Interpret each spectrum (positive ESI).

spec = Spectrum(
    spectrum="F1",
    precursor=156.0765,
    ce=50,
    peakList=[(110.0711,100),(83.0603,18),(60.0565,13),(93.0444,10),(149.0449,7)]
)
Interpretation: Tentatively histidine, NC(Cc1c[nH]cn1)C(=O)O (C6H9N3O2, [M+H]+). RT = 18.0 min.
Peak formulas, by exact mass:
  110.0711 = C5H8N3+ (CH2O2 lost)
  93.0444 = C5H5N2+ (CH5NO2 lost)
  83.0603 = C4H7N2+ (C2H3NO2 lost)
Ranked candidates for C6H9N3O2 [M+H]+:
  histidine, NC(Cc1c[nH]cn1)C(=O)O, p=0.62
  none of these, p=0.38

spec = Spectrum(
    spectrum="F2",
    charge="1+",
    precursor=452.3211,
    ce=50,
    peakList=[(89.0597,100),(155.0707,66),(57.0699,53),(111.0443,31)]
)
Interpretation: Tentatively Bis[2-(2-butoxyethoxy)ethyl] hexandioate, CCCCOCCOCCOC(=O)CCCCC(=O)OCCOCCOCCCC (C22H42O8, [M+NH4]+). RT = 18.0 min.
Peak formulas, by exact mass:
  155.0707 = C8H11O3+
  111.0443 = C6H7O2+
  89.0597 = C4H9O2+
  57.0699 = C4H9+
Ranked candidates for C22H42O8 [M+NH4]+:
  Bis[2-(2-butoxyethoxy)ethyl] hexandioate, CCCCOCCOCCOC(=O)CCCCC(=O)OCCOCCOCCCC, p=0.51
  bis[2-[2-(2-methylpropoxy)ethoxy]ethyl] hexanedioate, CC(C)COCCOCCOC(=O)CCCCC(=O)OCCOCCOCC(C)C, p=0.04
  none of these, p=0.45

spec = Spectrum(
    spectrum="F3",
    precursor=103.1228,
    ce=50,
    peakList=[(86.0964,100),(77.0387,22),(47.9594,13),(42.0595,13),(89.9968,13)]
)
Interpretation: Ion C5H15N2+, likely [M+H]+ of C5H14N2; structure open. RT = 18.0 min.
Peak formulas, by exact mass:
  86.0964 = C5H12N+ (NH3 lost)
Ranked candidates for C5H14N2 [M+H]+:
  Cadaverine, NCCCCCN, p=0.11
  Dimethylaminopropylamine, CN(C)CCCN, p=0.09
  N-Isopropylethylenediamine, CC(C)NCCN, p=0.07
  1-N'-propan-2-ylethane-1,1-diamine, CC(C)NC(C)N, p=0.03
  none of these, p=0.70

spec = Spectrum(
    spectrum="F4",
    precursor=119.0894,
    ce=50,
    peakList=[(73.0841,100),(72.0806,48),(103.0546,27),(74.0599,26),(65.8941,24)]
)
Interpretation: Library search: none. No formula scored well. Mass differences fit CH2O2 to 73.0841. RT = 18.0 min

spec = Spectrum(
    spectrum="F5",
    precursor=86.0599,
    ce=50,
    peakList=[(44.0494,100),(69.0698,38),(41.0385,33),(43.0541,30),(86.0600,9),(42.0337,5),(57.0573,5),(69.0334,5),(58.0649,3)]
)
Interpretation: Ion C4H8NO+, likely [M+H]+ of C4H7NO; structure open. The spectrum may be mixed. RT = 18.0 min.
Peak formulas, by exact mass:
  86.0600 = precursor
  69.0334 = C4H5O+ (NH3 lost)
  44.0494 = C2H6N+ (C2H2O lost)
  43.0541 = C3H7+ (HNCO lost)
  42.0337 = C2H4N+ (C2H4O lost)
  41.0385 = C3H5+ (CH3NO lost)
Ranked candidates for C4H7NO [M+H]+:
  pyrrolidin-3-one, O=C1CCNC1, p=0.10
  2-methylazetidin-3-one, CC1NCC1=O, p=0.03
  none of these, p=0.87

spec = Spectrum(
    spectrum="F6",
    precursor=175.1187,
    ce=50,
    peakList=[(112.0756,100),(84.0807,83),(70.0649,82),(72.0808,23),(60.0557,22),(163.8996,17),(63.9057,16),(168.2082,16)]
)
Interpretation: Likely Arginine, NC(N)=NCCCC(N)C(=O)O (C6H14N4O2, [M+H]+). Likely class: Carboxylic acids and derivatives. The spectrum may be mixed. RT = 18.0 min.
Peak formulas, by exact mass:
  84.0807 = C5H10N+ (CH5N3O2 lost)
  72.0808 = C4H10N+ (C2H5N3O2 lost)
  70.0649 = C4H8N+ (C2H7N3O2 lost)
Ranked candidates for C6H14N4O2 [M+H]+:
  Arginine, NC(N)=NCCCC(N)C(=O)O, p=0.74
  none of these, p=0.26

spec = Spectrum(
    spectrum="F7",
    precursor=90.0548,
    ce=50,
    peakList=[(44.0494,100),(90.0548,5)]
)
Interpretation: Ion C3H8NO2+, likely [M+H]+ of C3H7NO2; structure open. This scan alone may not settle the call. RT = 18.0 min.
Peak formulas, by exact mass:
  90.0548 = precursor
  44.0494 = C2H6N+ (CH2O2 lost)
Ranked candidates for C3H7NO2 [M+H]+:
  Alanine, CC(N)C(=O)O, p=0.31
  Sarcosine, CNCC(=O)O, p=0.03
  none of these, p=0.66

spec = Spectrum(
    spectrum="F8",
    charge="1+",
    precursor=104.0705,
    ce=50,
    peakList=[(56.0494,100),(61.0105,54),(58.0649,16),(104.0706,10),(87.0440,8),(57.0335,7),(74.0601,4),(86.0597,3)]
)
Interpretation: Ion C4H10NO2+, likely [M+H]+ of C4H9NO2; structure open. RT = 18.0 min.
Peak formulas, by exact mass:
  104.0706 = precursor
  87.0440 = C4H7O2+ (NH3 lost)
  74.0601 = C3H8NO+ (CH2O lost)
  58.0649 = C3H8N+ (CH2O2 lost)
  57.0335 = C3H5O+ (CH5NO lost)
  56.0494 = C3H6N+ (CH4O2 lost)
Ranked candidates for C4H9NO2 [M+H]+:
  (3-aminooxetan-3-yl)methanol, NC1(CO)COC1, p=0.11
  none of these, p=0.89

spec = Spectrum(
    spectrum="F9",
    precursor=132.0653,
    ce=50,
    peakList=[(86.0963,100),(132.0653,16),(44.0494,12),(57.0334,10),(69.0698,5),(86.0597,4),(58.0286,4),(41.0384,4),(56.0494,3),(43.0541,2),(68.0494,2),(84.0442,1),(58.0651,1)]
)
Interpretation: Composition C5H10NO3+; not identified further. Some main peaks are unassigned, so the spectrum may be mixed. The spectrum may be mixed. RT = 18.0 min

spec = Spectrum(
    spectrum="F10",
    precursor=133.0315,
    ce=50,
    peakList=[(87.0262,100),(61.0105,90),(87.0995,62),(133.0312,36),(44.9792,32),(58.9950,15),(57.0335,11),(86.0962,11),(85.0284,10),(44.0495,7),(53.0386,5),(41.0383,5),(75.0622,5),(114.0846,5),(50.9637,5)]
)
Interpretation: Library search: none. No formula scored well. Mass differences fit CH2O2 to 87.0262. By mass alone: 85.0284 C4H5O2+, 57.0335 C3H5O+, 53.0386 C4H5+, 41.0383 C3H5+. The spectrum may be mixed. RT = 18.0 min

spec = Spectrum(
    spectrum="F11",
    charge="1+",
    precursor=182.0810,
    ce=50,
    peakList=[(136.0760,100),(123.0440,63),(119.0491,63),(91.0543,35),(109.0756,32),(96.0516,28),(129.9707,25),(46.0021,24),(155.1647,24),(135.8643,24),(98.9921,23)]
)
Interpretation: Ion C9H12NO3+, likely [M+H]+ of C9H11NO3; structure open. This scan alone may not settle the call. RT = 18.0 min.
Peak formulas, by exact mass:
  136.0760 = C8H10NO+ (CH2O2 lost)
  123.0440 = C7H7O2+ (C2H5NO lost)
  119.0491 = C8H7O+ (CH5NO2 lost)
  91.0543 = C7H7+ (C2H5NO3 lost)
Ranked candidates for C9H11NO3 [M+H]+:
  Tyrosine, NC(Cc1ccc(O)cc1)C(=O)O, p=0.39
  3-Hydroxyphenylalanine, NC(Cc1cccc(O)c1)C(=O)O, p=0.05
  o-Tyrosine, NC(Cc1ccccc1O)C(=O)O, p=0.04
  none of these, p=0.52

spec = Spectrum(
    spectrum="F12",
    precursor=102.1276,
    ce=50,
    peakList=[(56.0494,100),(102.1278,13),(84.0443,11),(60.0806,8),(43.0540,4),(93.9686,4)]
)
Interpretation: Composition C6H16N+; not identified further. The spectrum may be mixed. RT = 18.0 min

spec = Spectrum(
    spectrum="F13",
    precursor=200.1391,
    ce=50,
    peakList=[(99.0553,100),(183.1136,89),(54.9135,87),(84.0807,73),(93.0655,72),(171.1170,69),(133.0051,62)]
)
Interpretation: Tentative composition C9H18N3O2+. RT = 18.0 min

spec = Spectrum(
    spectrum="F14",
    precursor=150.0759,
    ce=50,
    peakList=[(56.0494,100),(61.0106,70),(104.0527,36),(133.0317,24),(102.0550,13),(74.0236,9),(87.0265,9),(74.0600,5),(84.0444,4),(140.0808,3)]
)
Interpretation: Ion C5H12NO4+, likely [M+H]+ of C5H11NO4; structure open. Some main peaks are unassigned, so the spectrum may be mixed. The spectrum may be mixed. RT = 18.0 min

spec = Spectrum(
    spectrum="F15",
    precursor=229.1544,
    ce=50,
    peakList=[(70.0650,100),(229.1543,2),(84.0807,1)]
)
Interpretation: Ion C11H21N2O3+, likely [M+H]+ of C11H20N2O3; structure open. RT = 18.0 min.
Peak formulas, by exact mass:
  229.1543 = precursor
  70.0650 = C4H8N+ (C7H13NO3 lost)
Ranked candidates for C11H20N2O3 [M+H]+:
  Pro-ile, CCC(C)C(NC(=O)C1CCCN1)C(=O)O, p=0.14
  none of these, p=0.86

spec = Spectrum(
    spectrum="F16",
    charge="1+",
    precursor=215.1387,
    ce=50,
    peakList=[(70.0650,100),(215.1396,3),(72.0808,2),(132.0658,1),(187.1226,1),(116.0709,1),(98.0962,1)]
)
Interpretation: [M+H]+ of C10H18N2O3; probably H-Pro-Val-OH, CC(C)C(NC(=O)C1CCCN1)C(=O)O or a near isomer. RT = 18.0 min.
Peak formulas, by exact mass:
  215.1396 = precursor
  70.0650 = C4H8N+ (C6H11NO3 lost)
Ranked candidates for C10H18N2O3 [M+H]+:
  H-Pro-Val-OH, CC(C)C(NC(=O)C1CCCN1)C(=O)O, p=0.78
  none of these, p=0.22

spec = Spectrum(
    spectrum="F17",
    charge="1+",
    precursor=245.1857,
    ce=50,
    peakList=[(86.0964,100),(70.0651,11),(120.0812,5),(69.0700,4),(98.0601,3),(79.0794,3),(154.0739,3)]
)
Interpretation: [M+H]+ of C12H24N2O3; a weak lead is H-Leu-Ile-OH, CCC(C)C(NC(=O)C(N)CC(C)C)C(=O)O or something close to it. RT = 18.0 min.
Peak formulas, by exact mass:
  120.0812 = C8H10N+ (C4H15NO3 lost)
  86.0964 = C5H12N+ (C7H13NO3 lost)
  70.0651 = C4H8N+ (C8H17NO3 lost)

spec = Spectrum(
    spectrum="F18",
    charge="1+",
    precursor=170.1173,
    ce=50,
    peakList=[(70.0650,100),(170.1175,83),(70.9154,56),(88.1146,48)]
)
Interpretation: Ion C9H16NO2+, likely [M+H]+ of C9H15NO2; structure open. RT = 18.0 min

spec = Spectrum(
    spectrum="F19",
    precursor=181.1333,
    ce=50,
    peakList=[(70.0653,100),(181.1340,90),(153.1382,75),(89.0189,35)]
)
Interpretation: Ion C10H17N2O+, likely [M+H]+ of C10H16N2O; structure open. RT = 18.0 min.
Peak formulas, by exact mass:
  181.1340 = precursor
  153.1382 = C9H17N2+ (CO lost)
  70.0653 = C4H8N+ (C6H9NO lost)
Ranked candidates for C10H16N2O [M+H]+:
  Smipine, O=CN1CCCCC1C1=NCCC1, p=0.21
  2-(3,4-dihydro-2H-pyrrol-4-yl)piperidine-1-carbaldehyde, O=CN1CCCCC1C1C=NCC1, p=0.06
  none of these, p=0.73

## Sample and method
Species: Escherichia coli
Acquired on: Thermo Orbitrap Exploris 240
Strain: clinical isolate
Material: culture supernatant
Time: 2 h
Dose: 4x MIC
Title: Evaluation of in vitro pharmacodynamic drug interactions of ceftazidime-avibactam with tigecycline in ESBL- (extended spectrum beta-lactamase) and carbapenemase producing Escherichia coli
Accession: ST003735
